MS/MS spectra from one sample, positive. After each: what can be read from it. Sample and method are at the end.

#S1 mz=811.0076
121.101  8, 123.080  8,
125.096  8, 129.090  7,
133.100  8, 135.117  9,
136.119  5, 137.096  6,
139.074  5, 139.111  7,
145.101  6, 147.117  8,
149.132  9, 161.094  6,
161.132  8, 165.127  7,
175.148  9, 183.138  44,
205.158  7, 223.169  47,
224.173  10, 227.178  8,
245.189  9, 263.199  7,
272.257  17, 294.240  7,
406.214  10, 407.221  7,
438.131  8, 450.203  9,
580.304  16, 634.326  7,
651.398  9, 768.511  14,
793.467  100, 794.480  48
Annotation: Unknown. Eluted at 884 s.

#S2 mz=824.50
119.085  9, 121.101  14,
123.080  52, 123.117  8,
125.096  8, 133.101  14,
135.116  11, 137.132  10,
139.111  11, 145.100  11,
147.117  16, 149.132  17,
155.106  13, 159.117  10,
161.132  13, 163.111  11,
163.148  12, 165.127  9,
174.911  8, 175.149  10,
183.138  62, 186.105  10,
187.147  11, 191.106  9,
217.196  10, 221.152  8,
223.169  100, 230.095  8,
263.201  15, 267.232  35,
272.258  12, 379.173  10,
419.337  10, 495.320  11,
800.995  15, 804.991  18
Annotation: Fragments with one fitting formula: 163.148 C12H19+, 137.132 C10H17+, 123.117 C9H15+. Eluted at 885 s.

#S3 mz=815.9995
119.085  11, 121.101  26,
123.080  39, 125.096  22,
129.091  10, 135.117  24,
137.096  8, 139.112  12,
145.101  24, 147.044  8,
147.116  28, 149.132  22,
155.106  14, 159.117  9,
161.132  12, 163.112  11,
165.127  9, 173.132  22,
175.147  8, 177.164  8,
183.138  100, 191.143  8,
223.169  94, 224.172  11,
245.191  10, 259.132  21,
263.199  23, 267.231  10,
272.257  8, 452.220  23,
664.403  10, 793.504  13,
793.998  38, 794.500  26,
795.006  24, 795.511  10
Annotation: Fragments with one fitting formula: 159.117 C12H15+, 119.085 C9H11+. Eluted at 886 s.

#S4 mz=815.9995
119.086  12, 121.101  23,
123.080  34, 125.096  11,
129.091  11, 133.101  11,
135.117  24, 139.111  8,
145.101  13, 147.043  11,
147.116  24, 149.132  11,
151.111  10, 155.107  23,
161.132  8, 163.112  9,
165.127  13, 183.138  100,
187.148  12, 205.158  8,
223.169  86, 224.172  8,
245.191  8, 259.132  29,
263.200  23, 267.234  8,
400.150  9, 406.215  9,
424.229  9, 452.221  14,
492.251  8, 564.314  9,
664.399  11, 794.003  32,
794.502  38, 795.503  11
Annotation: Fragments with one fitting formula: 119.086 C9H11+. Eluted at 886 s.

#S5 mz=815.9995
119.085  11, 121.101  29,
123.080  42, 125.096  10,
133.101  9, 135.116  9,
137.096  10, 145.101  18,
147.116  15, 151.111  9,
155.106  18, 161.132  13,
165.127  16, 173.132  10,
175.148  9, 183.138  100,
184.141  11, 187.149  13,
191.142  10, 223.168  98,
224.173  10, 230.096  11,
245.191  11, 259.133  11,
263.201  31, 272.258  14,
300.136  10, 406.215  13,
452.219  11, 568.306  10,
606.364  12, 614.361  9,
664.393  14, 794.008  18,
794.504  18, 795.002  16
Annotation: No confident match or formula. Eluted at 887 s.

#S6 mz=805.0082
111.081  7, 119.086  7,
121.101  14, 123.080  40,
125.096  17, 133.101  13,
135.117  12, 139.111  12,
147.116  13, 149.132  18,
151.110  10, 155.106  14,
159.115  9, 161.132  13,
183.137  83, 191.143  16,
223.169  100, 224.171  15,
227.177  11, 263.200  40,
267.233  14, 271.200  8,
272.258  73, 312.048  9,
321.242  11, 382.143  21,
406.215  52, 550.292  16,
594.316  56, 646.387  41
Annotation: Fragments with one fitting formula: 119.086 C9H11+, 111.081 C7H11O+. Eluted at 888 s.

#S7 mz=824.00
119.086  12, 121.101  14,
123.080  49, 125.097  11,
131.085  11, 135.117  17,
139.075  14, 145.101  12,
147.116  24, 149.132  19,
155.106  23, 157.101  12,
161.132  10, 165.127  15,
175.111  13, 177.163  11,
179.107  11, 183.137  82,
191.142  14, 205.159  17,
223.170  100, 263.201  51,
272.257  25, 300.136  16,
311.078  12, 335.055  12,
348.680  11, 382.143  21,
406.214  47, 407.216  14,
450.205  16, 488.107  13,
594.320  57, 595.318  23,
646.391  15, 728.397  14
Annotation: Fragments with one fitting formula: 157.101 C12H13+, 125.097 C8H13O+, 119.086 C9H11+. Eluted at 889 s.

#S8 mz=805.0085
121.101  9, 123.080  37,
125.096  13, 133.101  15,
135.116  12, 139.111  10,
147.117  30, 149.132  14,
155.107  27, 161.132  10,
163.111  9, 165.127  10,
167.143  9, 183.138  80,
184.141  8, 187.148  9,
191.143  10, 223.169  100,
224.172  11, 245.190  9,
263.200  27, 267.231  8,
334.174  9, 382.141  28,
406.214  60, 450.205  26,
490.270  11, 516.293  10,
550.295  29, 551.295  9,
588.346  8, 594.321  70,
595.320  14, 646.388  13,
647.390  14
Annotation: No confident match or formula. Eluted at 890 s.

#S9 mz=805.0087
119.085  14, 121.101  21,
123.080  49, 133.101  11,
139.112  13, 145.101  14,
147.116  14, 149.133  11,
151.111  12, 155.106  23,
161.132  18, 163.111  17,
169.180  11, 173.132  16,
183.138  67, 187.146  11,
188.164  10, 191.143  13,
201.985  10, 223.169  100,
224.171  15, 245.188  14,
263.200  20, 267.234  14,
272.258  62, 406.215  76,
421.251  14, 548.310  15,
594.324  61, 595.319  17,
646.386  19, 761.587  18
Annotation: Fragments with one fitting formula: 119.085 C9H11+. Eluted at 892 s.

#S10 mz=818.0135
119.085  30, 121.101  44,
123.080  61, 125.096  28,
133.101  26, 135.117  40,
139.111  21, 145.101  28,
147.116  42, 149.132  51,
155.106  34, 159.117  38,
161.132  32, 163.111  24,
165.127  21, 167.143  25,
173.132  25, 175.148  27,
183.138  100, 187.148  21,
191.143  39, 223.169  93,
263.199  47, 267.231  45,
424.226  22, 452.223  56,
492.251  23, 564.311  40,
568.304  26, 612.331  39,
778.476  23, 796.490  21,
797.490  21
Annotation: Fragments with one fitting formula: 159.117 C12H15+, 119.085 C9H11+. Eluted at 893 s.

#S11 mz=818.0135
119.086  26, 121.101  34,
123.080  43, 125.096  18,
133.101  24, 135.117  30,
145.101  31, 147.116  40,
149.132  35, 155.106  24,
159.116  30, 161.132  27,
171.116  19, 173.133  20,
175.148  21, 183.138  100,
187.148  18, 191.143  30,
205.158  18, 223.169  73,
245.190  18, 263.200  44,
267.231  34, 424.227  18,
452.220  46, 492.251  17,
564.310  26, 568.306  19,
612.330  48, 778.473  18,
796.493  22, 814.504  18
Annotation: Fragments with one fitting formula: 173.133 C13H17+, 119.086 C9H11+. Eluted at 893 s.

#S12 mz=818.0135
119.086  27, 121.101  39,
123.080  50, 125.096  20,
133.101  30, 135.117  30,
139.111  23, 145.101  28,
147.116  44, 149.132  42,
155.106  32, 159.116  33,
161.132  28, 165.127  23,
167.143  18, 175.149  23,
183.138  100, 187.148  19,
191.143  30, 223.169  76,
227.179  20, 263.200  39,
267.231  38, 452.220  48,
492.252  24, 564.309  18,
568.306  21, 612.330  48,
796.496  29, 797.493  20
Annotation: Fragments with one fitting formula: 119.086 C9H11+. Eluted at 893 s.

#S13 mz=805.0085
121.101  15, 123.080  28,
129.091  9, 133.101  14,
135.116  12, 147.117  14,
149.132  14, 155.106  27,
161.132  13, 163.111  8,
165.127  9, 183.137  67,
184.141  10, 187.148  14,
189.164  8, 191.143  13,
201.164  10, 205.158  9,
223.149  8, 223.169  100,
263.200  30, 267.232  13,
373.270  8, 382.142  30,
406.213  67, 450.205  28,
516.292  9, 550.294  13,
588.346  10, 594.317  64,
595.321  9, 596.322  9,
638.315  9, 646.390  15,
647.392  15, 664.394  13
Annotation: Unassigned. Eluted at 894 s.

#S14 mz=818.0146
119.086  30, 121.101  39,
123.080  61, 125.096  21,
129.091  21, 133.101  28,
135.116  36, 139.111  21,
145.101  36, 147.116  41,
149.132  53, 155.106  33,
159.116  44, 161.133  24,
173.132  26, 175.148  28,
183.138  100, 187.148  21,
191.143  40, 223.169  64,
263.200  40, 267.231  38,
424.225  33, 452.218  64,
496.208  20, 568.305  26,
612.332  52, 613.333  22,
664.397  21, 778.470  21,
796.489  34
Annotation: Fragments with one fitting formula: 119.086 C9H11+. Eluted at 894 s.

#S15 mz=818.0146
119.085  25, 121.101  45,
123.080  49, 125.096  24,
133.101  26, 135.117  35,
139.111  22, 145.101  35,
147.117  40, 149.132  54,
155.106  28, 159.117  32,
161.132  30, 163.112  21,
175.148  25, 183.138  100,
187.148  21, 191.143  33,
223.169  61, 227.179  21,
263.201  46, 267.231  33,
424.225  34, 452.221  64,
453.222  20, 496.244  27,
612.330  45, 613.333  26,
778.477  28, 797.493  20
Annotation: Fragments with one fitting formula: 119.085 C9H11+. Eluted at 895 s.

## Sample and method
Source: Theonella swinhoei
Instrument: Q Exactive
Preparation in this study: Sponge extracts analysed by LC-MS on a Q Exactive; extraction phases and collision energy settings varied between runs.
Title: Theonella swinhoei (white chemotype)
